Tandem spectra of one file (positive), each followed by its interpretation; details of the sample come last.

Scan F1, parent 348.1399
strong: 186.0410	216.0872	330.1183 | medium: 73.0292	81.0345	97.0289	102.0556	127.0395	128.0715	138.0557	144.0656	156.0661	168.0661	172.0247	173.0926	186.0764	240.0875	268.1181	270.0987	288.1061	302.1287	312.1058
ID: By mass alone: 173.0926 C7H13N2O3+, 172.0247 C6H6NO5+, 168.0661 C8H10NO3+, 156.0661 C7H10NO3+, 144.0656 C6H10NO3+, 138.0557 C7H8NO2+, 128.0715 C6H10NO2+, 127.0395 C6H7O3+, 102.0556 C4H8NO2+, 97.0289 C5H5O2+, 81.0345 C5H5O+, 73.0292 C3H5O2+. It comes off at 2.2 min.

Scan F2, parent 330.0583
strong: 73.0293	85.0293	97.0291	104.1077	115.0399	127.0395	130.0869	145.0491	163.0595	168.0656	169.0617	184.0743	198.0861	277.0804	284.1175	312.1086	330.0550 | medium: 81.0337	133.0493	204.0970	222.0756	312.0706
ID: By mass alone: 169.0617 C7H9N2O3+, 130.0869 C6H12NO2+, 127.0395 C6H7O3+, 115.0399 C5H7O3+, 104.1077 C5H14NO+, 97.0291 C5H5O2+, 85.0293 C4H5O2+, 81.0337 C5H5O+, 73.0293 C3H5O2+. Possible markers: 104.1077 (choline). It comes off at 2.2 min.

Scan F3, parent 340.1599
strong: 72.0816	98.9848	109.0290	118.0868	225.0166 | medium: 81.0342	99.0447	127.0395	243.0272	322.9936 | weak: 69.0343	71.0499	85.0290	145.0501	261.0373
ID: Ion formula probably C13H26NO9+. Another ion of the same compound would help confirm this. It comes off at 2.2 min.
Peak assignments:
  72.0816: C4H10N+
  81.0342: C5H5O+
  99.0447: C5H7O2+
  109.0290: C6H5O2+
  118.0868: C5H12NO2+
  127.0395: C6H7O3+
  145.0501: C6H9O4+ (C7H17NO5 lost)

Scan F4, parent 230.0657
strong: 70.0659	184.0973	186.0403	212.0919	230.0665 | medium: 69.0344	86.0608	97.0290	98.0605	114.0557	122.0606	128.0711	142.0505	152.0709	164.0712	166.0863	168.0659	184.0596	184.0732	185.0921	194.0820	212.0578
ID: Ion formula probably C9H12NO6+. This spectrum alone may not be enough to confirm it. It comes off at 2.2 min.
Peak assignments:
  69.0344: C4H5O+ (C5H7NO5 lost)
  70.0659: C4H8N+ (C5H4O6 lost)
  86.0608: C4H8NO+ (C5H4O5 lost)
  97.0290: C5H5O2+ (C4H7NO4 lost)
  98.0605: C5H8NO+ (C4H4O5 lost)
  114.0557: C5H8NO2+ (C4H4O4 lost)
  122.0606: C7H8NO+ (C2H4O5 lost)
  128.0711: C6H10NO2+ (C3H2O4 lost)
  142.0505: C6H8NO3+ (C3H4O3 lost)
  152.0709: C8H10NO2+ (CH2O4 lost)
  168.0659: C8H10NO3+ (CH2O3 lost)
  186.0403: C7H8NO5+ (C2H4O lost)
  230.0665: C9H12NO6+ (precursor)

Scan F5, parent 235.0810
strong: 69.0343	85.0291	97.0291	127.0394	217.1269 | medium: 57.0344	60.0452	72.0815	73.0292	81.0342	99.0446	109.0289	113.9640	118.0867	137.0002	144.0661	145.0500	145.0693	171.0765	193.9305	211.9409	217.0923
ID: Ion formula probably C9H15O7+. It comes off at 2.2 min.
Peak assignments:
  57.0344: C3H5O+ (C6H10O6 lost)
  69.0343: C4H5O+ (C5H10O6 lost)
  73.0292: C3H5O2+ (C6H10O5 lost)
  81.0342: C5H5O+ (C4H10O6 lost)
  85.0291: C4H5O2+ (C5H10O5 lost)
  97.0291: C5H5O2+ (C4H10O5 lost)
  99.0446: C5H7O2+ (C4H8O5 lost)
  109.0289: C6H5O2+ (C3H10O5 lost)
  127.0394: C6H7O3+ (C3H8O4 lost)
  145.0500: C6H9O4+ (C3H6O3 lost)

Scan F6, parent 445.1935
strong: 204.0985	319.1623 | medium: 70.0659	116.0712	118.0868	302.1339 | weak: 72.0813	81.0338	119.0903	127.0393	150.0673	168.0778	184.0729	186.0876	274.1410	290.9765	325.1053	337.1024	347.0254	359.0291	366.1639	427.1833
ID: Likely formula C18H28N4O9 ([M+H]+, ion C18H29N4O9+). It comes off at 2.2 min.
Peak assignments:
  70.0659: C4H8N+
  116.0712: C5H10NO2+
  118.0868: C5H12NO2+
  204.0985: C7H14N3O4+
  274.1410: C11H20N3O5+ (C7H9NO4 lost)
  319.1623: C12H23N4O6+ (C6H6O3 lost)

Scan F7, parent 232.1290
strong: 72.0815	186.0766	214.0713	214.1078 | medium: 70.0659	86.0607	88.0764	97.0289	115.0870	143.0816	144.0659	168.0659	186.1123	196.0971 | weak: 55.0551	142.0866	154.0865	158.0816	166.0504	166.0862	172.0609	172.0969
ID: Likely formula C9H17N3O4 ([M+H]+, ion C9H18N3O4+). It comes off at 2.2 min.
Peak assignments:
  55.0551: C4H7+ (C5H11N3O4 lost)
  70.0659: C4H8N+ (C5H10N2O4 lost)
  72.0815: C4H10N+ (C5H8N2O4 lost)
  86.0607: C4H8NO+ (C5H10N2O3 lost)
  88.0764: C4H10NO+ (C5H8N2O3 lost)
  97.0289: C5H5O2+ (C4H13N3O2 lost)
  115.0870: C5H11N2O+ (C4H7NO3 lost)
  143.0816: C6H11N2O2+ (C3H7NO2 lost)
  144.0659: C6H10NO3+ (C3H8N2O lost)
  154.0865: C8H12NO2+ (CH6N2O2 lost)
  168.0659: C8H10NO3+ (CH8N2O lost)
  186.0766: C8H12NO4+ (CH6N2 lost)

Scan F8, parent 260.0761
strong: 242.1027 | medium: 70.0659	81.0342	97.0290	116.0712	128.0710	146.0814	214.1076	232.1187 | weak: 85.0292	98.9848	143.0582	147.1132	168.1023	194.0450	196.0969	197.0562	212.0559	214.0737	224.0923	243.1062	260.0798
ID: By mass alone: 146.0814 C6H12NO3+, 128.0710 C6H10NO2+, 116.0712 C5H10NO2+, 97.0290 C5H5O2+, 81.0342 C5H5O+, 70.0659 C4H8N+. It comes off at 2.2 min.

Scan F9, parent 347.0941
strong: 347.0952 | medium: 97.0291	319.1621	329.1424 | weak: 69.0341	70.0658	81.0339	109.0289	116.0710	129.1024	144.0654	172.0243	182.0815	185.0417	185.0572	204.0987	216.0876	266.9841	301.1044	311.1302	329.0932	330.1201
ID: Precursor loses C6H10O5 to 185.0417. By mass alone: 129.1024 C6H13N2O+, 116.0710 C5H10NO2+, 109.0289 C6H5O2+, 97.0291 C5H5O2+, 81.0339 C5H5O+, 70.0658 C4H8N+, 69.0341 C4H5O+. Possible markers: 70.0658 (proline immonium). It comes off at 2.2 min.

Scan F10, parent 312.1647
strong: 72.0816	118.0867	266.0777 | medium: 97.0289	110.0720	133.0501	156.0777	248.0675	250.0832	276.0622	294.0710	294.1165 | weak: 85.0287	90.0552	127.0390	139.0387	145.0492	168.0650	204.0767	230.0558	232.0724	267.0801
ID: By mass alone: 156.0777 C6H10N3O2+, 133.0501 C5H9O4+, 118.0867 C5H12NO2+, 110.0720 C5H8N3+, 97.0289 C5H5O2+, 72.0816 C4H10N+. It comes off at 2.2 min.

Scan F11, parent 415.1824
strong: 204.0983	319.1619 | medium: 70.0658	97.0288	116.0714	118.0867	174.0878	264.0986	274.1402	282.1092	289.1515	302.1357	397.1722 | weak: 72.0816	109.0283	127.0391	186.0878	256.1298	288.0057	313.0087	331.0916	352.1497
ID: Candidate ion formulas, none certain: C17H27N4O8+ (91% of fragment height). Top candidate: [M+H]+ of C17H26N4O8. Assuming C17H27N4O8+: assigned ions: 397.1722 C17H25N4O7+, 319.1619 C12H23N4O6+, 302.1357 C12H20N3O6+, 289.1515 C11H21N4O5+, 282.1092 C12H16N3O5+, 274.1402 C11H20N3O5+, 264.0986 C12H14N3O4+, 204.0983 C7H14N3O4+, 174.0878 C6H12N3O3+, 118.0867 C5H12NO2+, 116.0714 C5H10NO2+, 109.0283 C6H5O2+, 97.0288 C5H5O2+, 70.0658 C4H8N+. It comes off at 2.2 min.

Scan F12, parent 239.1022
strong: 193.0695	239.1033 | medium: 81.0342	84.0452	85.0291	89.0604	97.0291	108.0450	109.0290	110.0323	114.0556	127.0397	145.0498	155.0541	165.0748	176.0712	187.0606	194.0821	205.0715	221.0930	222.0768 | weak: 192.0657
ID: Precursor loses NH3 to 222.0768, H2O to 221.0930, CH3NO to 194.0821. By mass alone: 127.0397 C6H7O3+, 114.0556 C5H8NO2+, 109.0290 C6H5O2+, 108.0450 C6H6NO+, 97.0291 C5H5O2+, 89.0604 C4H9O2+, 85.0291 C4H5O2+, 84.0452 C4H6NO+, 81.0342 C5H5O+. Possible markers: 89.0604 (polyethylene glycol unit), 84.0452 (glutamate or glutamine fragment). It comes off at 2.2 min.

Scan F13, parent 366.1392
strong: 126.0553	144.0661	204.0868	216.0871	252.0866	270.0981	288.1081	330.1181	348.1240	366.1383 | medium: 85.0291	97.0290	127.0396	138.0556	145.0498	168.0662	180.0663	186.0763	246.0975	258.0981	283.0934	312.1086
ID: Precursor loses 3 H2O to 312.1086, C6H10O5 to 204.0868, C6H12O6 to 186.0763. By mass alone: 168.0662 C8H10NO3+, 144.0661 C6H10NO3+, 138.0556 C7H8NO2+, 127.0396 C6H7O3+, 126.0553 C6H8NO2+, 97.0290 C5H5O2+, 85.0291 C4H5O2+. It comes off at 2.2 min.

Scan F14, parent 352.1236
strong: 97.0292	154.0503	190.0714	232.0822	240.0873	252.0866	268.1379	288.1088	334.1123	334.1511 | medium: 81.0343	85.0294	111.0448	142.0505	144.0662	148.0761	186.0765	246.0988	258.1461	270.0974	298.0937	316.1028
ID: Precursor loses 3 H2O to 298.0937, CH2O2 + H2O to 288.1088, C6H10O5 to 190.0714. By mass alone: 154.0503 C7H8NO3+, 144.0662 C6H10NO3+, 142.0505 C6H8NO3+, 111.0448 C6H7O2+, 97.0292 C5H5O2+, 85.0294 C4H5O2+, 81.0343 C5H5O+. It comes off at 2.2 min.

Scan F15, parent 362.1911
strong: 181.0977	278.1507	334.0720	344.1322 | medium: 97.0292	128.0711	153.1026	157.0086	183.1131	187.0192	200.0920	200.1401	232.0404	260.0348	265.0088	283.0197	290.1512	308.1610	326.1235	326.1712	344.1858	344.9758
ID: Precursor loses 2 H2O to 326.1712, 3 H2O to 308.1610, C6H10O5 to 200.1401. By mass alone: 153.1026 C8H13N2O+, 128.0711 C6H10NO2+, 97.0292 C5H5O2+. It comes off at 2.2 min.

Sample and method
Source given for the study: cereal vinegar sediment (food)
Instrument: Q Exactive HF-X
Method: positive mode, HSS T3, Q Exactive HF-X
Extract: 80% methanol
Material: cereal vinegar sediment
Dataset: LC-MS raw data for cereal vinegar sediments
